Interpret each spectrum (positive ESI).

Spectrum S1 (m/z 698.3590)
strong (>30%): 247.1692 [C16H23O2+] 321.2060 [C19H29O4+] 339.2166 [C19H31O5+]
medium (5-30%): 81.0699 [C6H9+] 83.0855 [C6H11+] 85.0284 [C4H5O2+] 109.0649 [C7H9O+] 119.0856 [C9H11+] 135.0805 [C9H11O+] 137.0961 [C9H13O+] 149.0961 [C10H13O+] 163.1118 [C11H15O+] 169.0864 [C9H13O3+] 179.0702 [C10H11O3+] 185.1173 [C10H17O3+] 201.1639 [C15H21+] 219.1743 [C15H23O+] 229.1588 [C16H21O+] 265.1796 [C16H25O3+]
weak (<5%): 69.0700 91.0392 [C3H7O3+] 95.0856 111.0803 [C7H11O+] 121.1011 [C9H13+] 131.0857 139.1121 145.0497 145.1012
What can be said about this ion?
C31H56NO16+; most likely C31H52O16 as [M+NH4]+. No structure assigned. (p = 0.81). Eluted at 6.5 min.

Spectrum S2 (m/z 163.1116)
strong (>30%): 163.1116 [precursor]
medium (5-30%): 93.0698 [C7H9+] 139.9820 145.1010 [C11H13+]
weak (<5%): 55.0544 [C4H7+] 57.0700 [C4H9+] 69.0334 [C4H5O+] 82.0654 85.0283 87.0261 89.0596 105.0700 [C8H9+] 107.0855 [C8H11+] 116.9662 117.0695 [C9H9+] 119.0852 [C9H11+] 120.0334 121.0648 [C8H9O+] 121.1013 [C9H13+] 129.0372 131.0497 132.0805 135.1165 [C10H15+] 146.0634
Annotation?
Ion formula C11H15O+; adduct and structure open. (p = 0.98). Eluted at 6.7 min.

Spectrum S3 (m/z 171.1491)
strong (>30%): 89.0709 [C3H9N2O+] 171.1490 [precursor]
medium (5-30%): 72.0444 [C3H6NO+] 83.0855 [C6H11+] 84.0444 [C4H6NO+] 88.9525 130.0499
weak (<5%): 55.0544 74.9306 106.9631 153.1272
What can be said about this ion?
[M+H]+ of C9H18N2O; best candidate, uncertain: 3-Cyclohexyl-1,1-dimethylurea, CN(C)C(=O)NC1CCCCC1. (p = 0.55). Eluted at 6.5 min.
Chance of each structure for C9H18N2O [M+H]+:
  3-Cyclohexyl-1,1-dimethylurea, CN(C)C(=O)NC1CCCCC1 (55%)
  not listed (45%)

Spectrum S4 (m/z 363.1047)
strong (>30%): 157.0107 [C4H6NaO5+]
medium (5-30%): 71.0491 [C4H7O+] 99.0442 [C5H7O2+] 105.0699 [C8H9+] 133.1014 [C10H13+] 161.0960 [C11H13O+] 179.1065 [C11H15O2+] 229.0833 [C12H14NaO3+] 247.0939 [C12H16NaO4+] 363.1049 [precursor]
weak (<5%): 163.1118 193.1226
What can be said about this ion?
C16H20NaO8+; most likely C16H20O8 as [M+Na]+. No structure assigned. (p = 0.86). Eluted at 6.7 min.

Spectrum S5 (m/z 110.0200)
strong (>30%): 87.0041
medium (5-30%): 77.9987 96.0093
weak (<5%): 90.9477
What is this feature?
Reads as magnesium adduct ion (MgC2H4N3O+). (p = 0.92). Eluted at 6.7 min.

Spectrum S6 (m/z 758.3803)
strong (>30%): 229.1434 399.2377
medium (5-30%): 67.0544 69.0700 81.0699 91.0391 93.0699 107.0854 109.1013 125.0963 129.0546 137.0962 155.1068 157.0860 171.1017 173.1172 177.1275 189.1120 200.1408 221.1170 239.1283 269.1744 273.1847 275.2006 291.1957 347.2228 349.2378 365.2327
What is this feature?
Tentative formulas, best first: C33H60NO18+ (score 0.75, explains 100%). The first would be C33H56O18 as [M+NH4]+. Assuming C33H60NO18+: fragments: 399.2377 C21H35O7+, 365.2327 C21H33O5+, 349.2378 C21H33O4+, 347.2228 C21H31O4+, 291.1957 C18H27O3+, 275.2006 C18H27O2+, 273.1847 C18H25O2+, 269.1744 C15H25O4+, 239.1283 C13H19O4+, 229.1434 C12H21O4+, 221.1170 C13H17O3+, 189.1120 C9H17O4+, 177.1275 C12H17O+, 173.1172 C9H17O3+, 171.1017 C9H15O3+, 157.0860 C8H13O3+, 155.1068 C9H15O2+, 137.0962 C9H13O+, 129.0546 C6H9O3+, 125.0963 C8H13O+, 109.1013 C8H13+, 107.0854 C8H11+, 93.0699 C7H9+, 91.0391 C3H7O3+, 81.0699 C6H9+, 69.0700 C5H9+, 67.0544 C5H7+. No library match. Eluted at 6.4 min.

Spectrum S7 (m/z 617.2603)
strong (>30%): 140.0706 [C7H10NO2+] 148.0757 [C9H10NO+] 287.1389 [C16H19N2O3+] 432.1916 [C25H26N3O4+]
medium (5-30%): 122.0603 [C7H8NO+] 146.0600 [C9H8NO+] 269.1283 [C16H17N2O2+] 285.1229 [C16H17N2O3+] 313.1183 [C17H17N2O4+] 390.1814 [C23H24N3O3+] 400.1641 414.1808 [C25H24N3O3+] 433.1996 [C25H27N3O4+•] 458.1709 [C26H24N3O5+] 459.1786 [C26H25N3O5+•]
weak (<5%): 174.0550 [C10H8NO2+] 190.0500 297.1229 341.1493 392.1966 399.1588 417.1688 418.1755 440.1616
Best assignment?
C33H37N4O8+; most likely C33H36N4O8 as [M+H]+. No structure assigned. (p = 0.85). Eluted at 7.1 min.

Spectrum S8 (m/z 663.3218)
strong (>30%): 247.1691 [C16H23O2+] 265.1798 [C16H25O3+] 321.2059 [C19H29O4+] 339.2165 [C19H31O5+]
medium (5-30%): 131.0855 [C10H11+] 145.1015 [C11H13+] 149.0962 [C10H13O+] 163.1117 [C11H15O+] 179.1063 [C11H15O2+] 187.1481 [C14H19+] 191.1067 [C12H15O2+] 201.1639 [C15H21+] 211.1489 [C16H19+] 219.1742 [C15H23O+] 229.1584 [C16H21O+] 327.1341 341.1501 496.2448
weak (<5%): 81.0699 105.0701 107.0855 121.1011 133.1009 151.1119 [C10H15O+] 159.1172 187.1118 209.1177 367.1286
Identity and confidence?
[M+H]+ of C31H50O15; a weak lead is CCC=CCC1C(=O)C=CC1CCCCCC(=O)OCC(O)COC1OC(COC2OC(CO)C(O)C(O)C2O)C(O)C(O)C1O or something close to it. (p = 0.51). Eluted at 6.6 min.
Chance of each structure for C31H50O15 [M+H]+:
  CCC=CCC1C(=O)C=CC1CCCCCC(=O)OCC(O)COC1OC(COC2OC(CO)C(O)C(O)C2O)C(O)C(O)C1O (29%)
  not listed (71%)

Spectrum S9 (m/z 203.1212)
strong (>30%): 116.0529 [C5H10NS+ (piece *C(=S)N(CC)CC)] 130.0322 [C5H8NOS+ (piece *C(=S)N1CCOCC1)]
medium (5-30%): 88.0216 [C3H6NS+]
weak (<5%): 86.0058 [C3H4NS+] 203.1227 [precursor]
Annotation?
[M+H]+ of C9H18N2OS, probably N,N-diethylmorpholine-4-carbothioamide, CCN(CC)C(=S)N1CCOCC1. (p = 0.72). Eluted at 7.1 min.
Chance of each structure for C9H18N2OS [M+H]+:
  N,N-diethylmorpholine-4-carbothioamide, CCN(CC)C(=S)N1CCOCC1 (72%)
  not listed (28%)

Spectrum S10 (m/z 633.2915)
strong (>30%): 337.1183 [C19H17N2O4+] 338.1257 [C19H18N2O4+•] 339.1338 [C19H19N2O4+] 371.1601 [C20H23N2O5+] 460.1866 [C26H26N3O5+]
medium (5-30%): 140.0705 [C7H10NO2+] 166.0859 [C9H12NO2+] 176.0708 [C10H10NO2+] 204.0658 [C11H10NO3+] 271.1445 [C16H19N2O2+] 287.1391 [C16H19N2O3+] 297.1231 [C17H17N2O3+] 313.1177 [C17H17N2O4+] 325.1180 [C18H17N2O4+] 369.1442 [C20H21N2O5+] 370.1527 442.1749 478.1973 [C26H28N3O6+]
weak (<5%): 146.0599 148.0758 174.0555 206.0816 298.1315 309.1224 310.1334 340.1425 450.2027 [C25H28N3O5+] 480.2146
Annotation?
[M+H]+ of C34H40N4O8; best candidate, uncertain: C=CC1=C(C)C(Cc2[nH]c(C3c4[nH]c(CC5NC(=O)C(C)=C5CCO)c(C)c4C(=O)C3C(=O)OC)c(CCC(=O)O)c2C)NC1=O. (p = 0.66). Eluted at 6.8 min.
Chance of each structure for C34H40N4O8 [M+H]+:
  C=CC1=C(C)C(Cc2[nH]c(C3c4[nH]c(CC5NC(=O)C(C)=C5CCO)c(C)c4C(=O)C3C(=O)OC)c(CCC(=O)O)c2C)NC1=O (66%)
  not listed (34%)

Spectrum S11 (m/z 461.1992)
strong (>30%): 417.2093 [C18H34NaO9+] 461.1990 [precursor]
medium (5-30%): 213.1461 [C10H22NaO3+] 275.0540 357.1895 [C16H30NaO7+] 375.1993 [C16H32NaO8+] 383.1132
weak (<5%): 231.0653 [C13H11O4+] 323.0903 351.0869
Best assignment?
Tentative composition C19H34NaO11+. (p = 0.67). Eluted at 6.4 min.

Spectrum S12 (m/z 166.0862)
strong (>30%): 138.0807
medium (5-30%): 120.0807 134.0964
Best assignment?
Ion formula C9H12NO2+; adduct and structure open. Much of the strong signal is not assigned to this ion. Eluted at 6.7 min.

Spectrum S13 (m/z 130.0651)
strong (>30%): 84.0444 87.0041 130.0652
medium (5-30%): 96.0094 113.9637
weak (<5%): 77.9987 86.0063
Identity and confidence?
Tentative composition C9H8N+. Eluted at 6.3 min.

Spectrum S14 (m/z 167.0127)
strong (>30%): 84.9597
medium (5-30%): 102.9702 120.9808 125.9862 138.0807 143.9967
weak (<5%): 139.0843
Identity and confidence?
Reads as inorganic or metal-containing ion. (p = 0.80). Eluted at 6.7 min.

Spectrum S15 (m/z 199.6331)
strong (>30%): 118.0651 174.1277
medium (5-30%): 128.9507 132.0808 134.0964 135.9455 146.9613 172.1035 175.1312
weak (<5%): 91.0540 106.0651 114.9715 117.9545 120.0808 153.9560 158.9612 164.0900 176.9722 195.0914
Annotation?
No confident formula. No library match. Eluted at 6.7 min.

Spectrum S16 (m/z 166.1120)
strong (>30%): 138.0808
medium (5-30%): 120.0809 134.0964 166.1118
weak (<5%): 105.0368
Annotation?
Losses from the precursor: C2H4 to 138.0808. Low-mass fragments fit 134.0964 C9H12N+, 120.0809 C8H10N+. Commonly read as 120.0809 (phenylalanine immonium), though other structures fit. No confident formula. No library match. Eluted at 6.7 min.

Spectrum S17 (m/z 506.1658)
strong (>30%): 293.0807 [C18H13O4+] 307.0964 [C19H15O4+] 325.1071 [C19H17O5+]
medium (5-30%): 137.0598 [C8H9O2+] 201.0547 [C12H9O3+] 265.0859 [C17H13O3+] 297.1122 [C18H17O4+] 305.0809 337.1069 [C20H17O5+]
weak (<5%): 227.0697 233.0595 237.0913 277.0854 279.1013 [C18H15O3+] 292.0723
What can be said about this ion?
[M+NH4]+ of C24H24O11, probably COc1cc(C2Oc3c(OC)cc(C=CC(=O)OC(CC(=O)O)C(=O)O)cc3C2CO)ccc1O. (p = 0.74). Eluted at 6.4 min.
Chance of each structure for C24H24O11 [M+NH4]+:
  COc1cc(C2Oc3c(OC)cc(C=CC(=O)OC(CC(=O)O)C(=O)O)cc3C2CO)ccc1O (74%)
  not listed (26%)

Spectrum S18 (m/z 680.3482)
strong (>30%): 321.2059 [C19H29O4+] 339.2165 [C19H31O5+]
medium (5-30%): 163.1117 [C11H15O+] 219.1742 [C15H23O+] 229.1586 [C16H21O+] 247.1691 [C16H23O2+] 265.1797 [C16H25O3+]
weak (<5%): 85.0284 91.0391 131.0854 145.0495 145.1011 149.0960 179.1067 191.1067 201.1638 [C15H21+] 211.1477
Annotation?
[M+NH4]+ of C31H50O15; a weak lead is CCC=CCC1C(=O)C=CC1CCCCCC(=O)OCC(O)COC1OC(COC2OC(CO)C(O)C(O)C2O)C(O)C(O)C1O or something close to it. (p = 0.51). Eluted at 6.6 min.
Chance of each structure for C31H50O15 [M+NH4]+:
  CCC=CCC1C(=O)C=CC1CCCCCC(=O)OCC(O)COC1OC(COC2OC(CO)C(O)C(O)C2O)C(O)C(O)C1O (38%)
  not listed (62%)

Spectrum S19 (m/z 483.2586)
strong (>30%): 61.0286 [C2H5O2+] 85.0284 [C4H5O2+] 91.0390 [C3H7O3+] 97.0285 [C5H5O2+] 127.0391 [C6H7O3+] 145.1010 [C11H13+] 149.0961 [C10H13O+] 163.1116 [C11H15O+] 201.1637 [C15H21+] 219.1741 [C15H23O+] 229.1584 [C16H21O+] 247.1691 [C16H23O2+] 265.1795 [C16H25O3+] 321.2054 [C19H29O4+]
medium (5-30%): 69.0335 [C4H5O+] 73.0284 [C3H5O2+] 81.0335 [C5H5O+] 81.0700 [C6H9+] 95.0856 [C7H11+] 105.0699 [C8H9+] 109.0286 [C6H5O2+] 121.1013 [C9H13+] 131.0854 [C10H11+] 133.1012 [C10H13+] 151.1117 [C10H15O+] 173.0961 [C12H13O+] 179.1064 [C11H15O2+] 187.1480 [C14H19+]
Annotation?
Tentative composition C25H39O9+. (p = 0.81). Eluted at 7.2 min.

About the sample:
Sample origin: Arabidopsis thaliana
Instrument: Q Exactive
This injection: genotype: tt4-2 mutant expressing kava SPS2
Dataset: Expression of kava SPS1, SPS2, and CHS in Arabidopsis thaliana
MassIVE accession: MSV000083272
